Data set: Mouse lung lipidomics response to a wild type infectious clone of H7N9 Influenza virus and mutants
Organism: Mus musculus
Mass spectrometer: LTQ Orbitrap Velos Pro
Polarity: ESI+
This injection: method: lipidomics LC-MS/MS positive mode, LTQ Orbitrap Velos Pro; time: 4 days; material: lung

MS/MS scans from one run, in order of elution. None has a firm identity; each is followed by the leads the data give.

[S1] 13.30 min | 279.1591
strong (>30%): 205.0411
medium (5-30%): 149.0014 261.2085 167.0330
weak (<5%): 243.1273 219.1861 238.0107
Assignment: Ion formula C16H23O4+; adduct and structure open. This scan alone may not settle the call. Some main peaks are unassigned, so the spectrum may be mixed.

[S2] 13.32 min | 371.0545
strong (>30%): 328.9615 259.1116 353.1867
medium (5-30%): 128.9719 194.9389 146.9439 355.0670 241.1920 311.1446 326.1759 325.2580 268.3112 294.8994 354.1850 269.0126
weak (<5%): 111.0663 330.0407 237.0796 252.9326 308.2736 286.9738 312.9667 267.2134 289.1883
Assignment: Reads as metal adduct ion. This scan alone may not settle the call.

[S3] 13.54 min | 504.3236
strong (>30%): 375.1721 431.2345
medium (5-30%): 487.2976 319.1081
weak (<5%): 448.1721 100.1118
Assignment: Best ion formula, uncertain: C29H47NO4P+.
Candidates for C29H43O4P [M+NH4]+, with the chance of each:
  CC(C)(C)c1cc2c(c(C(C)(C)C)c1)OP(=O)(O)Oc1c(cc(C(C)(C)C)cc1C(C)(C)C)C2, p=0.46
  not listed, p=0.54
Peak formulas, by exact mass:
  487.2976 C29H44O4P+ (loss of NH3)
  431.2345 C25H36O4P+ (loss of C4H11N)
  375.1721 C21H28O4P+ (loss of C8H19N)

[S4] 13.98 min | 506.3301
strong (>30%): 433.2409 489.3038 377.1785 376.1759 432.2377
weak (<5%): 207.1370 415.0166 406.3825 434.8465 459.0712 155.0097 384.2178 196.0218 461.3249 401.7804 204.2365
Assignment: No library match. Formula: undetermined. Mass differences fit NH3 to 489.3038.

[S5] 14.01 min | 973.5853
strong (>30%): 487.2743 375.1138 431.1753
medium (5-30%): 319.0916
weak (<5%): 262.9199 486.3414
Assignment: Best ion formula, uncertain: C58H87O8P2+. Another ion of the same compound would help confirm this.
Peak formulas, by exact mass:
  487.2743 C25H45O5P2+
  431.1753 C20H33O6P2+

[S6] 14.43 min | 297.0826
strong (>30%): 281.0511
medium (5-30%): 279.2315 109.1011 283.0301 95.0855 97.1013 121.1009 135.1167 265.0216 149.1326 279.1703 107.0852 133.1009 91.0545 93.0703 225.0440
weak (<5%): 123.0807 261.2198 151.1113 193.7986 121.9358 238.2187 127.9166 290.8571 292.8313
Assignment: Reads as siloxane background ion.

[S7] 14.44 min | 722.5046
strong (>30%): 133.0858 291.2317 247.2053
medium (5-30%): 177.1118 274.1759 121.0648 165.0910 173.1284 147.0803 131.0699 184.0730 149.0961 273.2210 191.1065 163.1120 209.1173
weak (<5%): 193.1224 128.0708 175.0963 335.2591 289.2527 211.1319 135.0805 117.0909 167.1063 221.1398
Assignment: Tentatively CCCCCCCCCc1ccc(OCCOCCOCCOCCOCCOCCOCCOCCOCCOCCOCCO)cc1 or a related isomer (C37H68O12, [M+NH4]+). Likely class: Phenol ethers.
Candidates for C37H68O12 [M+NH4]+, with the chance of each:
  CCCCCCCCCc1ccc(OCCOCCOCCOCCOCCOCCOCCOCCOCCOCCOCCO)cc1, p=0.22
  CCCCCCC(C)(C)c1ccc(OCCOCCOCCOCCOCCOCCOCCOCCOCCOCCOCCO)cc1, p=0.05
  CCC(C)CCC(CC)c1ccc(OCCOCCOCCOCCOCCOCCOCCOCCOCCOCCOCCO)cc1, p=0.05
  CCCCCC(C)(CC)c1ccc(OCCOCCOCCOCCOCCOCCOCCOCCOCCOCCOCCO)cc1, p=0.04
  not listed, p=0.64
Peak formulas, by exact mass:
  291.2317 C19H31O2+
  273.2210 C19H29O+
  247.2053 C17H27O+
  209.1173 C12H17O3+
  193.1224 C12H17O2+
  191.1065 C12H15O2+
  177.1118 C8H17O4+
  165.0910 C10H13O2+
  163.1120 C11H15O+
  149.0961 C10H13O+
  147.0803 C10H11O+
  133.0858 C6H13O3+
  131.0699 C6H11O3+
  121.0648 C8H9O+

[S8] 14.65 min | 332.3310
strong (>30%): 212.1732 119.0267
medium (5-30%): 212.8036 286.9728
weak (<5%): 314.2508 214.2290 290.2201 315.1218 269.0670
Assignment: Ion formula C23H42N+; adduct and structure open. This scan alone may not settle the call. Some main peaks are unassigned, so the spectrum may be mixed.

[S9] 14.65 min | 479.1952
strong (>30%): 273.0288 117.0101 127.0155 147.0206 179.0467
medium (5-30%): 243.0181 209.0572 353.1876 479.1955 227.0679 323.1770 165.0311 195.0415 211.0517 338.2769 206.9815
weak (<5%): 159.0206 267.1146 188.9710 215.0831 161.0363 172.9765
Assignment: Ion C21H37O8P2+, likely [M+H]+ of C21H36O8P2; structure open.
Candidates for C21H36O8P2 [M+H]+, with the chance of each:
  COP(=O)(OC)OCC1(CO)COP(Oc2ccc(C(C)(C)C)cc2C(C)(C)C)OC1 (in silico), p=0.13
  not listed, p=0.87
Peak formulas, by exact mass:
  479.1955 precursor
  353.1876 C19H30O4P+ (loss of C2H7O4P)
  323.1770 C18H28O3P+ (loss of C3H9O5P)
  273.0288 C7H15O7P2+
  243.0181 C6H13O6P2+
  211.0517 C10H12O3P+
  209.0572 C7H14O5P+
  206.9815 C2H9O7P2+
  195.0415 C6H12O5P+
  179.0467 C6H12O4P+
  165.0311 C5H10O4P+
  159.0206 C6H8O3P+
  147.0206 C5H8O3P+
  127.0155 C2H8O4P+

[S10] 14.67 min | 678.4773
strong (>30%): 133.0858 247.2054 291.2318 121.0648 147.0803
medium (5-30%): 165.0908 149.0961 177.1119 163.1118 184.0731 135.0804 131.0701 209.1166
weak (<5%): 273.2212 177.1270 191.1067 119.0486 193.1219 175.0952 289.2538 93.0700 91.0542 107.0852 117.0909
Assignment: Tentatively CCCCCCCCCc1ccc(OCCOCCOCCOCCOCCOCCOCCOCCOCCOCCO)cc1 or a related isomer (C35H64O11, [M+NH4]+). Likely class: Phenol ethers.
Candidates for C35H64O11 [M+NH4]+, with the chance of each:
  CCCCCCCCCc1ccc(OCCOCCOCCOCCOCCOCCOCCOCCOCCOCCO)cc1, p=0.17
  CC(C)CC(C)CC(C)c1ccc(OCCOCCOCCOCCOCCOCCOCCOCCOCCOCCO)cc1, p=0.06
  CCC(C)CCC(CC)c1ccc(OCCOCCOCCOCCOCCOCCOCCOCCOCCOCCO)cc1, p=0.06
  CCCCCCC(C)(C)c1ccc(OCCOCCOCCOCCOCCOCCOCCOCCOCCOCCO)cc1, p=0.04
  CC(C)CCCCCCc1ccc(OCCOCCOCCOCCOCCOCCOCCOCCOCCOCCO)cc1, p=0.03
  not listed, p=0.64
Peak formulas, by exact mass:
  291.2318 C19H31O2+
  273.2212 C19H29O+
  247.2054 C17H27O+
  209.1166 C12H17O3+
  177.1270 C12H17O+
  177.1119 C8H17O4+
  165.0908 C10H13O2+
  163.1118 C11H15O+
  149.0961 C10H13O+
  147.0803 C10H11O+
  135.0804 C9H11O+
  133.0858 C6H13O3+
  131.0701 C6H11O3+
  121.0648 C8H9O+

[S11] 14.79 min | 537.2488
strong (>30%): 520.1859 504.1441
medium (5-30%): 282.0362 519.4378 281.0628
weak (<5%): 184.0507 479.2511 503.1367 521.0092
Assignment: Reads as siloxane background ion. This scan alone may not settle the call.

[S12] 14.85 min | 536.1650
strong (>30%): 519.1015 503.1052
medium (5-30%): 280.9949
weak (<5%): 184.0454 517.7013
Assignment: Reads as siloxane background ion. This scan alone may not settle the call.

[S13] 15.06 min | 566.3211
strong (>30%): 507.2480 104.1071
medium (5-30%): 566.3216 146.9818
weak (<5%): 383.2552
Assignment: Probably LPC 20:4, C28H50NO7P, as [M+Na]+.
Peak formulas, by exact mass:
  566.3216 precursor
  507.2480 C25H41NaO7P+ (loss of C3H9N)
  146.9818 C2H5NaO4P+
  104.1071 C5H14NO+

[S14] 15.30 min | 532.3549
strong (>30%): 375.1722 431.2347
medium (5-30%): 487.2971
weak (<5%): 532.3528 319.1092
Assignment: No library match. Ranked ion formulas (unconfirmed): C31H51NO4P+ 0.33. Mass differences fit C2H7N to 487.2971.

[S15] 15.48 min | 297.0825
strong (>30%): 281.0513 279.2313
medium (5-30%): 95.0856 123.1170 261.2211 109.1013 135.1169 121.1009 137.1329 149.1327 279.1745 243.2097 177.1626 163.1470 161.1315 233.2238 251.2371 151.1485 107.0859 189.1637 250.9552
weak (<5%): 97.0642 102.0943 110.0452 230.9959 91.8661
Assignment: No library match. Formula: undetermined. Small ions: 95.0856 C7H11+.

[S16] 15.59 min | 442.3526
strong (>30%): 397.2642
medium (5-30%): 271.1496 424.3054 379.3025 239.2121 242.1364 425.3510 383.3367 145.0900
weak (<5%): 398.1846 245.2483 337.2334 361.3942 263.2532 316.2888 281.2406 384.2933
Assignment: Ion formula C25H48NO5+; adduct and structure open. This scan alone may not settle the call. Some main peaks are unassigned, so the spectrum may be mixed.

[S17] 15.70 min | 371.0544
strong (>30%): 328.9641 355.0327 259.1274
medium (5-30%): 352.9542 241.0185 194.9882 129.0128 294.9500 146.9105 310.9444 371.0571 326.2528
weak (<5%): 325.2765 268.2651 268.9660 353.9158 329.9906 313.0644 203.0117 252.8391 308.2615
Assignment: Reads as metal adduct ion. This scan alone may not settle the call.

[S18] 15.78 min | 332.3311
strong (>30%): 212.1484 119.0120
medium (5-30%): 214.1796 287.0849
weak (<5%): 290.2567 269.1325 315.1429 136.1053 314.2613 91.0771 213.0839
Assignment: Ion formula C23H42N+; adduct and structure open. This scan alone may not settle the call. Some main peaks are unassigned, so the spectrum may be mixed.

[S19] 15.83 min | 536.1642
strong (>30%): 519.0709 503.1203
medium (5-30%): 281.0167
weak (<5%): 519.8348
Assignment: Reads as siloxane background ion. This scan alone may not settle the call.
